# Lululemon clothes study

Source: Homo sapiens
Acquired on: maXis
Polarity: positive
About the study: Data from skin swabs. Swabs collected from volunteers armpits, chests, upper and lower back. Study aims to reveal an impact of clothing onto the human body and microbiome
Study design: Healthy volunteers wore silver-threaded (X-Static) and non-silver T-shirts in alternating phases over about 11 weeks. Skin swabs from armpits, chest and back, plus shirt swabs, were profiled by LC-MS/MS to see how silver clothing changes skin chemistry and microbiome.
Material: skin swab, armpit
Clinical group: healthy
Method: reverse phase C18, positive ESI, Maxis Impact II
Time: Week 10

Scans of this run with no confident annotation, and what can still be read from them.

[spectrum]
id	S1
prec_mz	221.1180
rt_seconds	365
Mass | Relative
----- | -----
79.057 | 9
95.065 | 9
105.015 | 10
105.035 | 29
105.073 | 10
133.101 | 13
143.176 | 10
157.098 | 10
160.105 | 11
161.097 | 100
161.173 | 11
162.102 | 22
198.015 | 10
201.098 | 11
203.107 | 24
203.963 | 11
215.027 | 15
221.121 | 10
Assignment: Ion formula probably C13H17O3+.
Assigned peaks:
- 203.107 C13H15O2+
- 161.097 C11H13O+
- 133.101 C10H13+
- 105.035 C7H5O+

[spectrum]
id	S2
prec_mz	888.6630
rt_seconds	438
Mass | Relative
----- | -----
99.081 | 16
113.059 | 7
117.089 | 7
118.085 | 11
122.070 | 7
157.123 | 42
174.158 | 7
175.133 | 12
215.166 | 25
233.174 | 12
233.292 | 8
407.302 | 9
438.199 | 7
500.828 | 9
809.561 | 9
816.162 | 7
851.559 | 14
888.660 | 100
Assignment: Small ions: 174.158 C8H20N3O+, 118.085 C5H12NO2+. No formula scored well. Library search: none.

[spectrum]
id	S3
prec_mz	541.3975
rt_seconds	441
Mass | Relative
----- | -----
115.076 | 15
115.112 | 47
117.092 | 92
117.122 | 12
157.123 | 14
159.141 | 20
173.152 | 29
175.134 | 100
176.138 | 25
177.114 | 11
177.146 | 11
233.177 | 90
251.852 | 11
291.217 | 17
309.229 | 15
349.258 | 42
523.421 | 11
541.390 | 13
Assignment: Likely PPG (9), CC(O)COC(C)COC(C)COC(C)COC(C)COC(C)COC(C)COC(C)COC(C)CO (C27H56O10, [M+H]+).
Assigned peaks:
- 541.390 C27H57O10+ precursor
- 349.258 C18H37O6+
- 309.229 C15H33O6+
- 291.217 C15H31O5+
- 233.177 C12H25O4+
- 177.114 C8H17O4+
- 175.134 C9H19O3+
- 157.123 C9H17O2+
- 117.092 C6H13O2+
- 115.112 C7H15O+
- 115.076 C6H11O2+
Chance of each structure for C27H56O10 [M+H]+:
- PPG (9), CC(O)COC(C)COC(C)COC(C)COC(C)COC(C)COC(C)COC(C)COC(C)CO 0.83
- not listed 0.17

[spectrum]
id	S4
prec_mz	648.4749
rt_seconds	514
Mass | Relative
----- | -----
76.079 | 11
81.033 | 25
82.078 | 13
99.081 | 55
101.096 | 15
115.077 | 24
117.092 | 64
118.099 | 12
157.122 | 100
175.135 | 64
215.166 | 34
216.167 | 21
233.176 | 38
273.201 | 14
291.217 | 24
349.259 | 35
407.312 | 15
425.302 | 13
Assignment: Small ions: 118.099 C4H12N3O+. No formula scored well. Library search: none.

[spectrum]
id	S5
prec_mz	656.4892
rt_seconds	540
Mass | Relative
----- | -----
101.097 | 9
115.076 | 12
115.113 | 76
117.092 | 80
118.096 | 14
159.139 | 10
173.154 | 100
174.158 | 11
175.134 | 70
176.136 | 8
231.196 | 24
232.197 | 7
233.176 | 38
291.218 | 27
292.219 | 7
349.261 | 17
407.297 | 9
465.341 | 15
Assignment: Ion C33H70NO11+, likely [M+NH4]+ of C33H66O11; structure open.
Assigned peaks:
- 465.341 C24H49O8+
- 407.297 C21H43O7+
- 349.261 C18H37O6+
- 291.218 C15H31O5+
- 233.176 C12H25O4+
- 231.196 C13H27O3+
- 175.134 C9H19O3+
- 173.154 C10H21O2+
- 159.139 C9H19O2+
- 117.092 C6H13O2+
- 115.113 C7H15O+
- 115.076 C6H11O2+
- 101.097 C6H13O+
